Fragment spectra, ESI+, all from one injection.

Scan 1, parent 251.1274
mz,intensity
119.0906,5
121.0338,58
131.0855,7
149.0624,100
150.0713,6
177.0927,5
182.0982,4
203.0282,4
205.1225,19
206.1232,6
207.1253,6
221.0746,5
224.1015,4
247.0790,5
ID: Precursor loses CH2O2 to 205.1225. Fragments with one fitting formula: 131.0855 C10H11+. Formula: undetermined. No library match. Retention time: 4.5 min.

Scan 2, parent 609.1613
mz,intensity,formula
146.0986,6,
147.0471,69,
165.0543,9,
177.0558,14,C10H9O3+
184.0710,7,
231.0637,7,
271.1385,6,
277.1896,7,
301.0728,100,C16H13O6+
302.0843,14,
331.1942,8,
346.9911,6,C11H7O13+
420.1531,8,
607.3411,9,
ID: Tentative composition C31H29O13+. Retention time: 4.5 min.
Chance of each structure for C31H28O13 [M+H]+: Hispidulin 7-(6''-E-p-Coumaroylglucoside), COc1c(OC2OC(COC(=O)C=Cc3ccc(O)cc3)C(O)C(O)C2O)cc2oc(-c3ccc(O)cc3)cc(=O)c2c1O 0.19; COc1cc(-c2oc3cc(=O)cc(O)c-3cc2OC2OC(COC(=O)C=Cc3ccc(O)cc3)C(O)C(O)C2O)ccc1O 0.03; other 0.78

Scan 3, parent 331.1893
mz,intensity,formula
109.1057,14,
143.0891,15,
145.0663,21,C10H9O+
159.0817,18,C11H11O+
171.0815,29,C12H11O+
185.0950,12,
202.1076,18,
203.1090,100,C13H15O2+
215.1043,24,
239.1363,11,
267.1709,22,
285.1428,12,
313.1707,11,
331.1899,43,C20H27O4+ (precursor)
ID: Tentatively 15-Hydroxy-7-oxodehydroabietic acid, CC(C)(O)c1ccc2c(c1)C(=O)CC1C(C)(C(=O)O)CCCC21C (C20H26O4, [M+H]+). Class: Prenol lipids. Retention time: 4.6 min.
Chance of each structure for C20H26O4 [M+H]+: 15-Hydroxy-7-oxodehydroabietic acid, CC(C)(O)c1ccc2c(c1)C(=O)CC1C(C)(C(=O)O)CCCC21C 0.52; CC(C)c1c(O)ccc2c1C(=O)CC1C(C)(C(=O)O)CCCC21C 0.03; other 0.45

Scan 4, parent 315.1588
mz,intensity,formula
145.0672,3,
157.0674,7,
159.0845,4,
171.0829,8,
173.0622,3,
187.0770,100,C12H11O2+
188.0797,14,
199.0771,16,C13H11O2+
213.0921,20,C14H13O2+
214.0934,4,
225.1290,3,
227.1412,5,
269.1537,3,
315.1582,5,C19H23O4+ (precursor)
ID: Tentatively CC(=O)c1ccc2c(c1)C(=O)CC1C(C)(C(=O)O)CCCC21C (C19H22O4, [M+H]+). Retention time: 4.6 min.
Chance of each structure for C19H22O4 [M+H]+: CC(=O)c1ccc2c(c1)C(=O)CC1C(C)(C(=O)O)CCCC21C 0.60; other 0.40

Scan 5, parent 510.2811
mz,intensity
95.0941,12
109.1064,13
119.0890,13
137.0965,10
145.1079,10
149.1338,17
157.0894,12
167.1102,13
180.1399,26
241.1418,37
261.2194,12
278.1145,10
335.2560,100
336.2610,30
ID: Fragments with one fitting formula: 149.1338 C11H17+. Formula: undetermined. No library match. Retention time: 4.9 min.

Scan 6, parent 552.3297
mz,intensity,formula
104.1128,16,
184.0758,100,C12H10NO+
185.0787,6,
222.0896,6,C8H17NO4P+
226.0837,2,
241.1437,2,
256.0933,8,
258.1161,2,
299.1110,4,
312.1172,6,
340.1502,2,
424.2098,12,C18H35NO8P+
425.2088,4,
518.3159,3,
ID: Tentatively the lipid LPC 18:2;O2 (C26H50NO9P, [M+H]+). Retention time: 5.0 min.

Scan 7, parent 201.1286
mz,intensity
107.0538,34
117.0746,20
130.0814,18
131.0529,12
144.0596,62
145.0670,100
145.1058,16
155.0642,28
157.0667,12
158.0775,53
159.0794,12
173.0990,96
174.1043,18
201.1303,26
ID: Precursor loses C2H4 to 173.0990, C4H8 to 145.0670. Formula: undetermined. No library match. Retention time: 5.1 min.

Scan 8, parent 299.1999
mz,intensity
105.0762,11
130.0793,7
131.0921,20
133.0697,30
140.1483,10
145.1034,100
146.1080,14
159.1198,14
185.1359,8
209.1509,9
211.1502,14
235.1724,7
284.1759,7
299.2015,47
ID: The ion is C20H27O2+. This scan alone may not settle the call. Some main peaks are unassigned, so the spectrum may be mixed. Retention time: 5.1 min.

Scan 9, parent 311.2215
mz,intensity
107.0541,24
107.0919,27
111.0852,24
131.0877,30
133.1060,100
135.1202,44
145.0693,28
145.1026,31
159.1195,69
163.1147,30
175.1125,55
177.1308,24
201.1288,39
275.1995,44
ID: The ion is C18H31O4+. Another ion of the same compound would help confirm this. Some main peaks are unassigned, so the spectrum may be mixed. Retention time: 5.1 min.

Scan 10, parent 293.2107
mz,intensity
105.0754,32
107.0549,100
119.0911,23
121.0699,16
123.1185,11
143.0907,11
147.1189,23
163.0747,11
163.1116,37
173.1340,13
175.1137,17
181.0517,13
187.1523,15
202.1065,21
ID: Tentative composition C18H29O3+. Some main peaks are unassigned, so the spectrum may be mixed. Retention time: 5.1 min.

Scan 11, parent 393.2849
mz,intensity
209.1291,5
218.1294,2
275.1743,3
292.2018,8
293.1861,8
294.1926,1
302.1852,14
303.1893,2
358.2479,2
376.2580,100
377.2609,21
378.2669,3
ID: Tentative composition C21H37N4O3+. Another ion of the same compound would help confirm this. Retention time: 5.2 min.

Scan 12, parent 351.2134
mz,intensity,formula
119.0885,4,
121.0689,3,
165.0485,5,
190.0216,4,
190.9633,3,
201.0826,4,
202.1100,4,
211.0978,37,C11H15O4+
229.1003,4,
245.0691,6,
247.0786,3,
281.1522,3,
290.9785,4,
351.2148,100,C18H32NaO5+ (precursor)
ID: Likely formula C18H32O5 ([M+Na]+, ion C18H32NaO5+). This scan alone may not settle the call. Retention time: 5.2 min.

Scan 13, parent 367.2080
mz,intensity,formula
117.0006,6,
135.1234,7,
160.0605,7,
182.1246,8,
207.1004,100,C10H16NaO3+
208.1051,16,
220.1086,8,
221.1190,15,
224.1293,7,
242.1335,8,
279.1226,7,C13H20NaO5+ loss of C5H12O
287.0828,7,
333.2069,14,
351.1867,7,
ID: Tentatively the lipid FA 18:2;O4 (C18H32O6, [M+Na]+). This scan alone may not settle the call. Retention time: 5.3 min.

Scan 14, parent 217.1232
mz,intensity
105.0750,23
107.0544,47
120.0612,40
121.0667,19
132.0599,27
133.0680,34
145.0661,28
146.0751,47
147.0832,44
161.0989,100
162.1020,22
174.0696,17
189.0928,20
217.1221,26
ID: Tentative composition C14H17O2+. This scan alone may not settle the call. Some main peaks are unassigned, so the spectrum may be mixed. Retention time: 5.3 min.

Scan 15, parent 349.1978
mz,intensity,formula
102.0981,1,
135.0823,2,
137.0633,1,
175.1121,1,
233.1181,5,
259.1314,2,
261.0634,2,
261.1105,100,C13H18NaO4+ loss of C5H12O
262.1148,16,
263.1268,17,C13H20NaO4+ loss of C5H10O
269.1089,1,
303.1591,2,
316.1995,2,
349.1962,1,C18H30NaO5+ (precursor)
ID: Tentative composition C18H30NaO5+. Another ion of the same compound would help confirm this. Retention time: 5.3 min.

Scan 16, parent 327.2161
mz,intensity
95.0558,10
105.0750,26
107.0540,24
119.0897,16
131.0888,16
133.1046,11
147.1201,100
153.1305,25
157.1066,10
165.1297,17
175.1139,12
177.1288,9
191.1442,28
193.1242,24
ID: Tentative composition C18H31O5+. This scan alone may not settle the call. Some main peaks are unassigned, so the spectrum may be mixed. Retention time: 5.3 min.

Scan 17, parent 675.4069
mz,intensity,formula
175.1104,2,
194.0940,2,
222.1248,1,
233.1138,2,
261.1098,100,C13H18NaO4+
262.1130,15,
263.1266,6,C13H20NaO4+
331.1882,2,
332.1963,1,
347.1816,1,
349.1980,26,
350.1998,5,
351.2115,8,
369.1930,2,
ID: Tentative composition C36H60NaO10+. Retention time: 5.3 min.

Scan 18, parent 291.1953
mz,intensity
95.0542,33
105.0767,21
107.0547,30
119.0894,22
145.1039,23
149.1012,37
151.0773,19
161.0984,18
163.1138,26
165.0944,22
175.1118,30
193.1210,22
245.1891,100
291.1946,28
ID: The ion is C18H27O3+. This scan alone may not settle the call. Some main peaks are unassigned, so the spectrum may be mixed. Retention time: 5.4 min.

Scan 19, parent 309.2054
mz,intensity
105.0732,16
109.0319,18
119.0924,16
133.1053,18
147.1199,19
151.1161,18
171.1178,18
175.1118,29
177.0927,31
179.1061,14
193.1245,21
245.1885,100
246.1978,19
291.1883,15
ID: The ion is C18H29O4+. This scan alone may not settle the call. Some main peaks are unassigned, so the spectrum may be mixed. Retention time: 5.5 min.

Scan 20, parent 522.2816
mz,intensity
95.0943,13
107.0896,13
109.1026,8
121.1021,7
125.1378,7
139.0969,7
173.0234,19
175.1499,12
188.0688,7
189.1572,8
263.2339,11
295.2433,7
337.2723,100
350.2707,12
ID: Tentative composition C24H45NO9P+. Retention time: 5.6 min.

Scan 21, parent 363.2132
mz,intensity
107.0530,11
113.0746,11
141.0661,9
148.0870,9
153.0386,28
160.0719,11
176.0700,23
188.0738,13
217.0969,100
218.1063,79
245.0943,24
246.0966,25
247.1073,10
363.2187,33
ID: Fragments with one fitting formula: 148.0870 C8H10N3+, 141.0661 C6H9N2O2+. Formula: undetermined. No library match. Retention time: 5.6 min.

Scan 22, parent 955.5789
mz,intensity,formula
120.0841,2,
183.1496,2,
200.1447,2,
226.1152,3,
240.0958,4,
245.1285,4,
251.0983,2,
257.1299,2,
313.1774,3,
337.2723,100,C16H37N2O5+
338.2761,19,
370.2080,4,
478.2896,11,
542.3167,4,
ID: Tentative composition C46H89N2O14P2+. Class: Glycerophospholipids. Retention time: 5.7 min.

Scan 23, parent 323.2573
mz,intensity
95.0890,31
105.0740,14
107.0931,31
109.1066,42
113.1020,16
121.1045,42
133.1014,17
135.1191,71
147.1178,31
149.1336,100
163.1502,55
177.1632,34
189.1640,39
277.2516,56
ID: The ion is C20H35O3+. This scan alone may not settle the call. Some main peaks are unassigned, so the spectrum may be mixed. Retention time: 5.7 min.

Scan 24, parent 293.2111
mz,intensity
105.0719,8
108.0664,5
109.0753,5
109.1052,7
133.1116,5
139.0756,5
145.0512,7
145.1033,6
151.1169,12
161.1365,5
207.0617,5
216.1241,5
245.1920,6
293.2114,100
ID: The ion is C18H29O3+. This scan alone may not settle the call. Retention time: 5.8 min.

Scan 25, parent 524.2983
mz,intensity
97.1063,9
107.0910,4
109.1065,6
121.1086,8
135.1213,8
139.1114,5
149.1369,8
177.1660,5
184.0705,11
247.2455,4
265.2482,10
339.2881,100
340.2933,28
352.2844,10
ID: The ion is C24H47NO9P+. This scan alone may not settle the call. Retention time: 5.9 min.

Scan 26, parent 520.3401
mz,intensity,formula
98.9913,3,
104.1123,7,
123.1198,4,
125.0080,6,
146.9840,13,C4H4O4P+
147.9865,3,
163.0192,3,
184.0753,100,C5H15NO4P+
185.0759,4,
258.1372,3,
313.2720,18,
314.2709,3,
339.2921,15,C21H39O3+
459.2458,6,
ID: Tentatively the lipid LPC 18:2 (C26H50NO7P, [M+H]+). Retention time: 5.9 min.

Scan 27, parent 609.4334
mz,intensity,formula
183.1504,47,C10H19N2O+
184.1536,7,
197.1304,6,C10H17N2O2+
201.1608,19,C10H21N2O2+
202.1644,3,
211.1446,100,C11H19N2O2+
212.1479,8,
215.1768,2,
310.2126,7,
323.2399,4,
324.2268,67,C12H30N5O5+
325.2331,12,
409.2794,20,C16H37N6O6+
410.2749,5,
ID: Likely formula C31H56N6O6 ([M+H]+, ion C31H57N6O6+). Retention time: 5.9 min.
Chance of each structure for C31H56N6O6 [M+H]+: CCC(C)C(NC(=O)C1CCCN1)C(=O)NC(CC(C)C)C(=O)NC(C)(C)C(=O)N1CCCC1C(=O)NC(CO)C(C)C 0.13; other 0.87

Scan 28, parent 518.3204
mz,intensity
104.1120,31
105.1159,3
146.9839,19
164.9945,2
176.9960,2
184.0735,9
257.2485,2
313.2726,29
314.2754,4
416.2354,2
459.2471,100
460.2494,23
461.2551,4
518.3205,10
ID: The ion is C24H50NNaO7P+. This scan alone may not settle the call. Retention time: 6.0 min.

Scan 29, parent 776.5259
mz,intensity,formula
184.0768,2,C12H10NO+
216.0634,1,
308.2933,1,
339.2886,36,
340.2907,8,
341.2990,1,
409.2754,1,
459.2452,1,
461.3107,2,
479.2267,1,
480.3058,2,
481.3017,1,
631.4199,1,
776.5251,100,C38H71N7NaO8+ (precursor)
ID: [M+Na]+ of C38H71N7O8; a weak lead is Hypocrin NPDG C, CCCCCCCC(=O)NC(C)(C)C(=O)NCC(=O)NC(CC(C)C)C(=O)NC(C)(C)C(=O)NCC(=O)NC(C(=O)NC(CO)CC(C)C)C(C)CC or something close to it. Another ion of the same compound would help confirm this. Retention time: 6.0 min.

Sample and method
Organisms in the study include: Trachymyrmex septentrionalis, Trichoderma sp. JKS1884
Instrument: maXis
Study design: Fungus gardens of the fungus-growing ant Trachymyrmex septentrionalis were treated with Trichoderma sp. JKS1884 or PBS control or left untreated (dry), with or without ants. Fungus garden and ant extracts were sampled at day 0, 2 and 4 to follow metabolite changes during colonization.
This injection: treatment: PBS control; extract: dichloromethane:methanol 2:1; time: day 4; material: fungus garden
Dataset: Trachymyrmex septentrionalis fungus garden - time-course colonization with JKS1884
